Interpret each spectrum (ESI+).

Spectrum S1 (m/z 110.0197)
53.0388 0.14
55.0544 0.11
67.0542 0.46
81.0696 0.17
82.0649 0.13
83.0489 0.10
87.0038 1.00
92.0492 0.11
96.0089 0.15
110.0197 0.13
Unknown. RT 353 s.

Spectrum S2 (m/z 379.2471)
81.0697 0.32 "C6H9+"
91.0540 0.58 "C7H7+"
95.0489 0.60 "C6H7O+"
109.1009 0.30 "C8H13+"
121.1009 0.35 "C9H13+"
132.0805 1.00
133.1009 0.28 "C10H13+"
147.1165 0.29 "C11H15+"
157.0491 0.36 "C7H9O4+"
211.0956 0.32 "C11H15O4+"
Ion C22H35O5+, likely [M+H]+ of C22H34O5; structure open. Estimated probability 0.82. RT 354 s.

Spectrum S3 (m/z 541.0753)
470.0617 0.05
471.0691 0.08 "C26H15O9+"
484.0409 0.07
485.0911 0.04
498.0569 0.22 "C27H14O10+•"
499.0642 0.54 "C27H15O10+"
500.0678 0.08
513.0800 0.20 "C28H17O10+"
526.0517 0.05
541.0753 1.00 "C29H17O11+ (precursor)"
Ion C29H17O11+, likely [M+H]+ of C29H16O11; structure open. Estimated probability 0.81. RT 354 s.

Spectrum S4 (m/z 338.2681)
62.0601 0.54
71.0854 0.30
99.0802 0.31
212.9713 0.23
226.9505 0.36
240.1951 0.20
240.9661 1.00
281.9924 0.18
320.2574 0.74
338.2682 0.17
The ion is C20H36NO3+. This scan alone may not settle the call. RT 355 s.

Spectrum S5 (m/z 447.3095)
67.0542 0.13 "C5H7+"
85.0646 0.57 "C5H9O+"
113.0594 0.55 "C6H9O2+"
269.1893 0.68 "C19H25O+"
299.2359 0.14 "C21H31O+"
336.0030 0.24
392.0652 1.00
411.2877 0.37 "C27H39O3+"
429.2983 0.47 "C27H41O4+"
447.3088 0.34 "C27H43O5+ (precursor)"
The ion is C27H43O5+. Likely class: Steroids and steroid derivatives. Estimated probability 1.00. RT 356 s.

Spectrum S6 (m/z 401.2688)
81.0697 0.37 "C6H9+"
83.0489 0.67 "C5H7O+"
95.0853 0.34 "C7H11+"
105.0696 0.36 "C8H9+"
107.0853 0.45 "C8H11+"
145.1008 0.39 "C11H13+"
165.1270 0.37 "C11H17O+"
196.0965 0.42
201.1633 1.00 "C15H21+"
401.2682 0.95 "C25H37O4+ (precursor)"
Best ion formula, uncertain: C25H37O4+. This scan alone may not settle the call. Estimated probability 0.89. RT 357 s.

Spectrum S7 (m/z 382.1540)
93.0697 0.06 "C7H9+"
134.0961 0.11 "C9H12N+"
183.1163 0.06 "C14H15+"
249.0652 0.14 "C15H9N2O2+"
307.1219 0.07 "C22H15N2+"
323.1167 0.24 "C22H15N2O+"
341.1710 0.58
342.1745 0.07
351.1116 0.27 "C23H15N2O2+"
382.1539 1.00 "C24H20N3O2+ (precursor)"
The ion is C24H20N3O2+. Likely class: Pyrimidodiazepines. Estimated probability 0.93. RT 357 s.

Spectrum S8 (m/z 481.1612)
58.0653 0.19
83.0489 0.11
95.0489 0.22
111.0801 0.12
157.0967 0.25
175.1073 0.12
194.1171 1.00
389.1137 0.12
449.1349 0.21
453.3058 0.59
Ion C24H30ClO8+, likely [M+H]+ of C24H29ClO8; structure open. Some main peaks are unassigned, so the spectrum may be mixed. RT 359 s.

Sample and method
Instrument: Q Exactive
Preparation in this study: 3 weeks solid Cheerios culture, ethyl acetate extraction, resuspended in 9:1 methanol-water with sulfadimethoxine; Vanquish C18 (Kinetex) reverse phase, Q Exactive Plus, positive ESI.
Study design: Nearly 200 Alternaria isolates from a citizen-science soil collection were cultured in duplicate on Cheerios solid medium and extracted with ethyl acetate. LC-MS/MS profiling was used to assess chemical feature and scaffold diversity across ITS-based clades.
Run type: pooled QC
Method: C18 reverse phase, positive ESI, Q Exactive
Dataset: Chemical and Genetic Fungal Diversity
Accession: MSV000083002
